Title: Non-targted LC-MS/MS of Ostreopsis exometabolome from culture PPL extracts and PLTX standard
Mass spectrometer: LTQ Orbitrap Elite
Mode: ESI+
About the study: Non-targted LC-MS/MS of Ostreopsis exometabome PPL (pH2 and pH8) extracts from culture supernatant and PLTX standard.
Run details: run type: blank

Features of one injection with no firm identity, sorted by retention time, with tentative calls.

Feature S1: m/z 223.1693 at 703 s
223.1689,47 <precursor>; 205.1219,41; 177.1273,47 <C12H17O+ (C2H6O lost)>; 167.0701,77; 165.1274,39 <C11H17O+ (C3H6O lost)>; 163.1115,42 <C11H15O+ (C3H8O lost)>; 147.1165,59 <C11H15+ (C3H8O2 lost)>; 127.1116,100 <C8H15O+ (C6H8O lost)>; 125.0595,75 <C7H9O2+ (C7H14 lost)>; 123.1165,36 <C9H15+ (C5H8O2 lost)>; 123.0803,45 <C8H11O+ (C6H12O lost)>; 121.1010,46 <C9H13+ (C5H10O2 lost)>; 109.1009,88 <C8H13+ (C6H10O2 lost)>; 107.0854,38 <C8H11+ (C6H12O2 lost)>
Which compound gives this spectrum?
Likely formula C14H22O2 ([M+H]+, ion C14H23O2+).

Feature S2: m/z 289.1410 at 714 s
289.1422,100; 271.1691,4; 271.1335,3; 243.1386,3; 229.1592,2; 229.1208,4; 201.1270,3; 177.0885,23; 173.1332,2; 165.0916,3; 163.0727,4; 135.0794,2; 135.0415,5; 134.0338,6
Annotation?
Formula: undetermined. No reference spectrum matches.

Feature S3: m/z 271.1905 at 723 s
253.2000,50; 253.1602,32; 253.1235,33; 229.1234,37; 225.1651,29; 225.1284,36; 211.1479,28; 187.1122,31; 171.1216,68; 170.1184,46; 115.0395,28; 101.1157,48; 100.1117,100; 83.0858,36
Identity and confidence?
Tentative composition C15H27O4+. This ion alone may not settle the call.
